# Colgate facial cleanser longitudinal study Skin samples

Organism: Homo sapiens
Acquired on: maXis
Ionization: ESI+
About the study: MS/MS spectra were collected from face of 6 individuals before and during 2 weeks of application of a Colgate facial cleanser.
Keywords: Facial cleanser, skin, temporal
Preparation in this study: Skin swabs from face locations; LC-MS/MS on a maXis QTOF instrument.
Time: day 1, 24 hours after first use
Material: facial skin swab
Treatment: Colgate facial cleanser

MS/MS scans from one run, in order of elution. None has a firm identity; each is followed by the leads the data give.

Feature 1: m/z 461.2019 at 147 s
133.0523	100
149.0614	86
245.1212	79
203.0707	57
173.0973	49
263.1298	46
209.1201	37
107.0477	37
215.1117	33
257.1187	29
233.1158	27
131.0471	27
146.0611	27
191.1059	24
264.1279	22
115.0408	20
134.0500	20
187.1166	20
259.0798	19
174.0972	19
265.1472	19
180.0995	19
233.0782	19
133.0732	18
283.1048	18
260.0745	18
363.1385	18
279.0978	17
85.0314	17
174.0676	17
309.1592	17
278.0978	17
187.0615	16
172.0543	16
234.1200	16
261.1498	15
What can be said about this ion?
The ion is C21H33O11+. Some main peaks are unassigned, so the spectrum may be mixed.

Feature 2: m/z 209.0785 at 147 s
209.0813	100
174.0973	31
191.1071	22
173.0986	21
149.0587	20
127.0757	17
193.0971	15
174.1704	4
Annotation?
Losses from the precursor: C2H4O2 to 149.0587.

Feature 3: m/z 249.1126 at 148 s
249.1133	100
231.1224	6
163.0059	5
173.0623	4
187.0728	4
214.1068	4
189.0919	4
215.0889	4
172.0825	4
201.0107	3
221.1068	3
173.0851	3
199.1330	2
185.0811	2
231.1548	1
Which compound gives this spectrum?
Tentative composition C14H17O4+. A better scan would help confirm this.

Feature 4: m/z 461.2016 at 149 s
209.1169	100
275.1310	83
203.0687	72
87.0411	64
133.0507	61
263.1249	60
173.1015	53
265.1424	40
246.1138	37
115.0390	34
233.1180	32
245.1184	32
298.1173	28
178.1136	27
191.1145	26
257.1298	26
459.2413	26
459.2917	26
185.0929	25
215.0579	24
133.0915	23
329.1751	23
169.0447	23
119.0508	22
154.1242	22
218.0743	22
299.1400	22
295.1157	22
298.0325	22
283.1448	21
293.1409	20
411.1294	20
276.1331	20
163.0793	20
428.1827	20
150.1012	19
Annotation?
The ion is C21H33O11+. A better scan would help confirm this. Some main peaks are unassigned, so the spectrum may be mixed.

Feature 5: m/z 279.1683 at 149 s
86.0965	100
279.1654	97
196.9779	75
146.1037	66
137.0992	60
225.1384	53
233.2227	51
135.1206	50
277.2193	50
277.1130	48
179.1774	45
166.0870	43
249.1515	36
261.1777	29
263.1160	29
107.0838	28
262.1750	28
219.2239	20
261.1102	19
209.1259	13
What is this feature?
Losses from the precursor: 3 H2O to 225.1384. By mass alone: 86.0965 C5H12N+.

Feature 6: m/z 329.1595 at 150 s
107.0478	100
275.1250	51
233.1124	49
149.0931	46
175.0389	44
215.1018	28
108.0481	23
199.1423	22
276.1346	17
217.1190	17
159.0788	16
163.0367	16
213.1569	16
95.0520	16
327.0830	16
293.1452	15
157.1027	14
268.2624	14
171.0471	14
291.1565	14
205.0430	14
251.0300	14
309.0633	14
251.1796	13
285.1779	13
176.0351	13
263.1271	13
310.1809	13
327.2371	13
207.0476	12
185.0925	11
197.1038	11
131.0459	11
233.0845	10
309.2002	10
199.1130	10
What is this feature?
Tentative composition C16H25O7+. A better scan would help confirm this. Some main peaks are unassigned, so the spectrum may be mixed.

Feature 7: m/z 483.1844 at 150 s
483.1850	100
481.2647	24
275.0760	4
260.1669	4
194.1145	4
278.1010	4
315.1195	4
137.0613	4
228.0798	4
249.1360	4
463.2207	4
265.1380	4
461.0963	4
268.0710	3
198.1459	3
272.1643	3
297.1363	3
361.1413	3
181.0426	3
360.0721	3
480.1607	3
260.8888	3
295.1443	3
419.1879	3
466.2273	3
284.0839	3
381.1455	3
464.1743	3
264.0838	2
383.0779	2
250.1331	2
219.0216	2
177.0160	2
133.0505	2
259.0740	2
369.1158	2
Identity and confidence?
The ion is C21H32NaO11+. This ion alone may not settle the call.

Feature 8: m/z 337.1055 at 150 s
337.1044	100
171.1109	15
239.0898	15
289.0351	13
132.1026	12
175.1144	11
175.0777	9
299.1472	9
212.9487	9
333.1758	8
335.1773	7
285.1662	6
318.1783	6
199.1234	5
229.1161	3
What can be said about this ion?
Tentative composition C18H18NaO5+. This ion alone may not settle the call.

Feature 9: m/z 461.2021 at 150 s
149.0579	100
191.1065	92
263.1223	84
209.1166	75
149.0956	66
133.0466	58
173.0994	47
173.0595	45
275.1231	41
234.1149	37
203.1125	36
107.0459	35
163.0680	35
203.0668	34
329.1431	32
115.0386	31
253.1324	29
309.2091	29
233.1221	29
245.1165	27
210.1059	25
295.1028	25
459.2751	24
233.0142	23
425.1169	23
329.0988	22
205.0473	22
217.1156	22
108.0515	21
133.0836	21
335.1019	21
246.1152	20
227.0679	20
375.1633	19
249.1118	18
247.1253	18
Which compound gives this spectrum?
The ion is C21H33O11+. A better scan would help confirm this. Some main peaks are unassigned, so the spectrum may be mixed.

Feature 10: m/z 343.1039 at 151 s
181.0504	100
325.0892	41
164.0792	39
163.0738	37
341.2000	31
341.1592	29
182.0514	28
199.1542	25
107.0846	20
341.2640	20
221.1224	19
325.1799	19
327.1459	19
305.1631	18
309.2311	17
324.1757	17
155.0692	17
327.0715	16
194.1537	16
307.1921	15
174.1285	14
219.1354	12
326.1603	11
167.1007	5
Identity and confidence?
Losses from the precursor: C6H10O5 to 181.0504. By mass alone: 174.1285 C12H16N+.

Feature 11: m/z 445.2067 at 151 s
265.1416	100	C15H21O4+
211.1093	16
247.1236	15
120.0862	12
274.0691	10
198.0766	9
409.2394	9
192.1484	8
173.0912	8
267.1578	8	C15H23O4+
283.1758	8	C12H27O7+
106.0475	8
275.1042	8
181.0512	8
266.1364	7
341.2472	7
149.0803	6	C6H13O4+
428.2358	6
187.1110	5	C13H15O+
233.0772	5
159.0809	5	C11H11O+
193.0858	5	C11H13O3+
307.0864	5
387.1101	5
415.0887	5
Identity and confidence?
Tentative composition C21H33O10+.

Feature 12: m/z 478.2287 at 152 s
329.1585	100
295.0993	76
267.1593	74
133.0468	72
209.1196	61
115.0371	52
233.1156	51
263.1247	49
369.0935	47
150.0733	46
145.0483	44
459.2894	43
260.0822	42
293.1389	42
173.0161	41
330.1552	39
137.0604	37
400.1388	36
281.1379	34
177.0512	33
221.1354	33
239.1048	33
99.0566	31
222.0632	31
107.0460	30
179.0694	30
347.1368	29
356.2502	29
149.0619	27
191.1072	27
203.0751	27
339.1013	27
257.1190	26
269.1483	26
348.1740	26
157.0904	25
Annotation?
Tentative composition C21H36NO11+.

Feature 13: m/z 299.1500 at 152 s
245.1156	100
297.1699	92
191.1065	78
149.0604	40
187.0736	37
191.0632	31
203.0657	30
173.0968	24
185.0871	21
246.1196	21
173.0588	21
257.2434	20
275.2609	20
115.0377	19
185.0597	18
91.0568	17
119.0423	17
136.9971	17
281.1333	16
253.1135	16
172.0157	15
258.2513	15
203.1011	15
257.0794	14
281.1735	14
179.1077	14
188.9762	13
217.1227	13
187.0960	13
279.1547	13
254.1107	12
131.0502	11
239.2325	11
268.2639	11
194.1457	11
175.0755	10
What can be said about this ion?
Tentative composition C15H23O6+. A better scan would help confirm this. Some main peaks are unassigned, so the spectrum may be mixed.

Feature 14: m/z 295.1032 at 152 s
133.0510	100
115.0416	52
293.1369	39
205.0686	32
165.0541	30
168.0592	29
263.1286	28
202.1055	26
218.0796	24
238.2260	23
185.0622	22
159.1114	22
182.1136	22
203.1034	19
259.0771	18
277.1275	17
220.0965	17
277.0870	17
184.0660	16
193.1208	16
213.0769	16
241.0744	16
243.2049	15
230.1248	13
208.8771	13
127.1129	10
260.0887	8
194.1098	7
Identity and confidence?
Tentative composition C11H19O9+. A better scan would help confirm this.

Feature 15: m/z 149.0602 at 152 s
149.0588	100	C9H9O2+ precursor
107.0482	33	C7H7O+
132.0047	5
93.0659	5
121.0581	2
Identity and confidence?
The ion is C9H9O2+.
Candidates, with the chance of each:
- 0.30 3-(4-hydroxyphenyl)propionic acid, O=C(O)CCc1ccc(O)cc1 as [M+H-H2O]+
- 0.03 2,3-dihydro-1-benzofuran-2-carbaldehyde, O=CC1Cc2ccccc2O1 as [M+H]+
- 0.67 something else
